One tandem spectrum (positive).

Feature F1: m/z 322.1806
big peaks (>50%)	57.033 [C3H5O+], 99.042 [C3H8NaO2+], 111.079 [C5H12NaO+]
mid-size peaks (15-50%)	55.053 [C4H7+], 59.048 [C3H7O+], 67.053 [C5H7+], 69.032, 71.048, 73.064, 83.048, 85.063, 93.068, 95.048 [C4H8NaO+], 95.084, 97.063 [C4H10NaO+], 113.058 [C4H10NaO2+]
small peaks (<15%)	72.055, 79.053, 81.068, 85.027, 101.058, 145.042
-> Tentative composition C16H29NNaO2S+. Another ion of the same compound would help confirm this. Confidence 0.61. It comes off at 5.7 min.

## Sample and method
Species: Mus musculus
MS platform: Q Exactive
Study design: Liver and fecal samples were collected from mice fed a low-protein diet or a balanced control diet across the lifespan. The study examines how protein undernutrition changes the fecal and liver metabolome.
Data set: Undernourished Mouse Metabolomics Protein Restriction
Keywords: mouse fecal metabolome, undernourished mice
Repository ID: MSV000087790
